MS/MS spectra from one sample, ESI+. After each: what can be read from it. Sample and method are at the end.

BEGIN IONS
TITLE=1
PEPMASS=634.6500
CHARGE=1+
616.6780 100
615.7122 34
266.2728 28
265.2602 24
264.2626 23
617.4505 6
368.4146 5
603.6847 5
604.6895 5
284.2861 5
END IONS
Likely inorganic or metal-containing ion. A better scan would help confirm this. (p = 0.78). Retention time: 3648 s.

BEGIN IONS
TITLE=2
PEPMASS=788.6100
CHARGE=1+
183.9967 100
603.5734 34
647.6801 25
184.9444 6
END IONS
Best ion formula, uncertain: C44H87NO8P+. A better scan would help confirm this. Some main peaks are unassigned, so the spectrum may be mixed. Retention time: 3649 s.

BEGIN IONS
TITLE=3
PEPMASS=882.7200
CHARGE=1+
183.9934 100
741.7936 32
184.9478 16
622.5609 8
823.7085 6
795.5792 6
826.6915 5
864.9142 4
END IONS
Best ion formula, uncertain: C52H99NO7P+. The selected precursor is its M+2 isotope peak. Retention time: 3652 s.

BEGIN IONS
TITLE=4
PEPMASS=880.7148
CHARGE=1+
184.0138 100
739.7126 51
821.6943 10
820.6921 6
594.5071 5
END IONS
Best ion formula, uncertain: C52H99NO7P+. Retention time: 3655 s.
Fragment ions: m/z 820.6921 C50H95NO5P+ (loss of C2H4O2)

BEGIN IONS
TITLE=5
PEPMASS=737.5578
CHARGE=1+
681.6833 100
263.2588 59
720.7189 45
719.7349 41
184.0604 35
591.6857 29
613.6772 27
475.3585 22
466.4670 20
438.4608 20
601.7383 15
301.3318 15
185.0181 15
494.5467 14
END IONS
Best ion formula, uncertain: C42H78N2O6P+. A better scan would help confirm this. Retention time: 3658 s.

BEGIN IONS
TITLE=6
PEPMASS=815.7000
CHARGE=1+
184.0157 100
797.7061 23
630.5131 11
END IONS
Tentatively the lipid PE-Cer 45:1;O2 (C47H95N2O6P, [M+H]+). A better scan would help confirm this. (p = 0.67). Retention time: 3669 s.
Fragment ions: m/z 184.0157 C7H7NO3P+

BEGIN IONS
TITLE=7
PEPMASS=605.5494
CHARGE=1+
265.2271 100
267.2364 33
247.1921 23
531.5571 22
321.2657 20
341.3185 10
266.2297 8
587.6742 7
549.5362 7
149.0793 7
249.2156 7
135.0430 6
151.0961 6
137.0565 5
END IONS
Best ion formula, uncertain: C39H73O4+. A better scan would help confirm this. Retention time: 3671 s.

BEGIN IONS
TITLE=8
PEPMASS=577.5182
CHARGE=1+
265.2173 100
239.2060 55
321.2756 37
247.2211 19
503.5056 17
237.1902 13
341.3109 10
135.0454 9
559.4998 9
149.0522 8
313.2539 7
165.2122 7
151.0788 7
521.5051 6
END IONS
Best ion formula, uncertain: C37H69O4+. Retention time: 3690 s.

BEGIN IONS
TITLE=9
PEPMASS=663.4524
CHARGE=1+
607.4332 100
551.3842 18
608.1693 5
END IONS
The ion is C42H64O4P+. A better scan would help confirm this. Retention time: 3693 s.

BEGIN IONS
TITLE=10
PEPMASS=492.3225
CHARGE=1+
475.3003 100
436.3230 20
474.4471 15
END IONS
Best ion formula, uncertain: C28H47NO4P+. Another ion of the same compound would help confirm this. Retention time: 3694 s.

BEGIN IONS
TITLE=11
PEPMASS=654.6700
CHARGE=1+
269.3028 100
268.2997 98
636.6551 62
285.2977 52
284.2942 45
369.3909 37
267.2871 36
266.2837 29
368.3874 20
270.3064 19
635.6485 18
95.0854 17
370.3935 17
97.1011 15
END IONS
Low-mass fragments fit 97.1011 C7H13+, 95.0854 C7H11+. Retention time: 3697 s.

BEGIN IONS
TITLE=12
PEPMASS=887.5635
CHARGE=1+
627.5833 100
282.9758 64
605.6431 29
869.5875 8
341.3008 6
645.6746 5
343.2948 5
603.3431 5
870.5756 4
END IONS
Ion C45H85NaO13P+, likely [M+Na]+ of C45H85O13P; structure open. Class: Glycerophospholipids. A better scan would help confirm this. (p = 0.93). Retention time: 3702 s.

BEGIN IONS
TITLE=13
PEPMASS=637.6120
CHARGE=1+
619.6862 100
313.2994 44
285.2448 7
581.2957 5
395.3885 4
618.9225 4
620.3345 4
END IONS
Best ion formula, uncertain: C41H81O4+. A better scan would help confirm this. Some main peaks are unassigned, so the spectrum may be mixed. Retention time: 3716 s.

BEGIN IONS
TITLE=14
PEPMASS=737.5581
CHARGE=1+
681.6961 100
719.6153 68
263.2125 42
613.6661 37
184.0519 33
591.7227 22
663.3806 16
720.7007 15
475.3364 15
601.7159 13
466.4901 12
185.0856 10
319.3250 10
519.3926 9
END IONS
Best ion formula, uncertain: C42H78N2O6P+. A better scan would help confirm this. Some main peaks are unassigned, so the spectrum may be mixed. Retention time: 3720 s.

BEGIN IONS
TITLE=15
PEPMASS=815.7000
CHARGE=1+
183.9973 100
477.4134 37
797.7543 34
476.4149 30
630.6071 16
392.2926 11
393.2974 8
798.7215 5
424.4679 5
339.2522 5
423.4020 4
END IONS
The ion is C47H96N2O6P+. A better scan would help confirm this. Some main peaks are unassigned, so the spectrum may be mixed. Retention time: 3739 s.

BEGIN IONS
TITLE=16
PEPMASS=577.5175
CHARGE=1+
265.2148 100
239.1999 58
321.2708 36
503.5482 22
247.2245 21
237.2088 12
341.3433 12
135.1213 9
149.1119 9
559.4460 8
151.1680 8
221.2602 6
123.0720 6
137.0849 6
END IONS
Best ion formula, uncertain: C37H69O4+. (p = 0.55). Retention time: 3752 s.
Fragment ions: m/z 239.1999 C15H27O2+ | m/z 265.2148 C17H29O2+

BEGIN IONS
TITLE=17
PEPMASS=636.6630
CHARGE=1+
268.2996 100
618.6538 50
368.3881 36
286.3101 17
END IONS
[M+H]+ of C42H85NO2; a weak lead is N-[(2S,3R)-3-hydroxyoctadecan-2-yl]tetracosanamide, CCCCCCCCCCCCCCCCCCCCCCCC(=O)NC(C)C(O)CCCCCCCCCCCCCCC or something close to it. (p = 0.53). Retention time: 3752 s.
Fragment ions: m/z 268.2996 C18H38N+ | m/z 286.3101 C18H40NO+ | m/z 368.3881 C24H50NO+ | m/z 618.6538 C42H84NO+ (loss of H2O)
Possible structures for C42H85NO2 [M+H]+ (probability): N-[(2S,3R)-3-hydroxyoctadecan-2-yl]tetracosanamide, CCCCCCCCCCCCCCCCCCCCCCCC(=O)NC(C)C(O)CCCCCCCCCCCCCCC, p=0.53 | N-(1-hydroxyoctadecan-2-yl)tetracosanamide, CCCCCCCCCCCCCCCCCCCCCCCC(=O)NC(CO)CCCCCCCCCCCCCCCC, p=0.05 | none of these, p=0.42

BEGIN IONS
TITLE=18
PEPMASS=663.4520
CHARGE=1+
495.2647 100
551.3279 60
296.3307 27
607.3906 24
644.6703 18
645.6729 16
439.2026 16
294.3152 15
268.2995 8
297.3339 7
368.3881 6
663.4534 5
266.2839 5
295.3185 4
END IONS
Likely Tris(2,4-di-tert-butylphenyl)phosphate, CC(C)(C)c1ccc(OP(=O)(Oc2ccc(C(C)(C)C)cc2C(C)(C)C)Oc2ccc(C(C)(C)C)cc2C(C)(C)C)c(C(C)(C)C)c1 (C42H63O4P, [M+H]+). Class: Organic phosphoric acids and derivatives. A better scan would help confirm this. (p = 0.80). Retention time: 3755 s.
Fragment ions: m/z 439.2026 C26H32O4P+ | m/z 495.2647 C30H40O4P+ (loss of C12H24) | m/z 551.3279 C34H48O4P+ (loss of C8H16) | m/z 607.3906 C38H56O4P+ (loss of C4H8) | m/z 663.4534 C42H64O4P+ precursor
Possible structures for C42H63O4P [M+H]+ (probability): Tris(2,4-di-tert-butylphenyl)phosphate, CC(C)(C)c1ccc(OP(=O)(Oc2ccc(C(C)(C)C)cc2C(C)(C)C)Oc2ccc(C(C)(C)C)cc2C(C)(C)C)c(C(C)(C)C)c1, p=0.80 | tris(3,5-ditert-butylphenyl) phosphate, CC(C)(C)c1cc(OP(=O)(Oc2cc(C(C)(C)C)cc(C(C)(C)C)c2)Oc2cc(C(C)(C)C)cc(C(C)(C)C)c2)cc(C(C)(C)C)c1, p=0.03 | none of these, p=0.17

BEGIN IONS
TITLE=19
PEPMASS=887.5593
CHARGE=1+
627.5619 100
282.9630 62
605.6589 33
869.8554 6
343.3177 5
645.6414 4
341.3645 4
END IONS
Ion C45H85NaO13P+, likely [M+Na]+ of C45H85O13P; structure open. Class: Glycerophospholipids. A better scan would help confirm this. (p = 0.91). Retention time: 3765 s.

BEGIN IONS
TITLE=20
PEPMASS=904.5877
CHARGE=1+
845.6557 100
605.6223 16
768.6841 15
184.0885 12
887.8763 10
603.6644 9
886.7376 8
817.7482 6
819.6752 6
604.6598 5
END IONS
Best ion formula, uncertain: C47H87NO13P+. Some main peaks are unassigned, so the spectrum may be mixed. Retention time: 3774 s.

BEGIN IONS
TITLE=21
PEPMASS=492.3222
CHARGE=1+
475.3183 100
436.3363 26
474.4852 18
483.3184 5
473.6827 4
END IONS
Best ion formula, uncertain: C28H47NO4P+. Another ion of the same compound would help confirm this. (p = 0.72). Retention time: 3775 s.
Fragment ions: m/z 475.3183 C28H46NO3P+•

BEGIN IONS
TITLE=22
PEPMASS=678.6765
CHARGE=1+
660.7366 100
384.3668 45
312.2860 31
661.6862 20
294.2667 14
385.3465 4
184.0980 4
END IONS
Best ion formula, uncertain: C44H88NO3+. A better scan would help confirm this. Retention time: 3783 s.

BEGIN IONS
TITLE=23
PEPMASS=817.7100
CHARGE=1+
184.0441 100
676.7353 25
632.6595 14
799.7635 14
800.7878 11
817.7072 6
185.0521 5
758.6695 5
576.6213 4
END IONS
Ion C47H98N2O6P+, likely [M+H]+ of C47H97N2O6P; structure open. Class: Organic phosphoric acids and derivatives. A better scan would help confirm this. (p = 0.83). Retention time: 3789 s.
Fragment ions: m/z 676.7353 C46H94NO+ (loss of CH4NO5P) | m/z 817.7072 C47H98N2O6P+ precursor

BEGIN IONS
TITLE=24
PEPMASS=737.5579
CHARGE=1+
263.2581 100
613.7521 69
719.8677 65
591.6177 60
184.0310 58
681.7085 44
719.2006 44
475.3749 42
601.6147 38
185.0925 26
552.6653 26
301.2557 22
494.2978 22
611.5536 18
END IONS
Best ion formula, uncertain: C42H78N2O6P+. A better scan would help confirm this. Some main peaks are unassigned, so the spectrum may be mixed. Retention time: 3792 s.

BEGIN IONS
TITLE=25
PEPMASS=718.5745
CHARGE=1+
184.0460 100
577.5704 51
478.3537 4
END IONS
Best ion formula, uncertain: C40H81NO7P+. A better scan would help confirm this. Retention time: 3800 s.

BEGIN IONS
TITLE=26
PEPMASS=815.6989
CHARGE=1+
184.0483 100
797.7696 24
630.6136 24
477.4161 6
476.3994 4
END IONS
Best ion formula, uncertain: C47H96N2O6P+. Retention time: 3815 s.

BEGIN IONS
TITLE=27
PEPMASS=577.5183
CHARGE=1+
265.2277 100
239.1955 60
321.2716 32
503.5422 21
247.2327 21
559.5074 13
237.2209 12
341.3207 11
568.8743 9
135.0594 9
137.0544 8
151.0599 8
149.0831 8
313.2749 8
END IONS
Best ion formula, uncertain: C37H69O4+. Some main peaks are unassigned, so the spectrum may be mixed. Retention time: 3821 s.

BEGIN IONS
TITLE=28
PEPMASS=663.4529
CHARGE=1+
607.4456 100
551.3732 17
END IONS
Best ion formula, uncertain: C42H64O4P+. A better scan would help confirm this. Some main peaks are unassigned, so the spectrum may be mixed. Retention time: 3824 s.

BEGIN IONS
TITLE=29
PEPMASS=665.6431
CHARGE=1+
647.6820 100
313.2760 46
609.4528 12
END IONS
Best ion formula, uncertain: C43H85O4+. Some main peaks are unassigned, so the spectrum may be mixed. Retention time: 3829 s.

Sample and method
Sample origin: Homo sapiens
Acquired on: LTQ Orbitrap Velos
Preparation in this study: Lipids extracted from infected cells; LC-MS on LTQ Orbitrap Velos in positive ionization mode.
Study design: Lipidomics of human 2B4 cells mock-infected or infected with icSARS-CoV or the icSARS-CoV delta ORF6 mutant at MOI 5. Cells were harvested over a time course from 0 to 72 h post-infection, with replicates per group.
Run details: material: cells; strain: 2B4; time: 60 h post-infection; method: lipidomics, positive ionization, LTQ Orbitrap Velos; treatment: mock infection; dose: MOI 5
Project: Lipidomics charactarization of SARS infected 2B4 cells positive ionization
Tags: proteomics
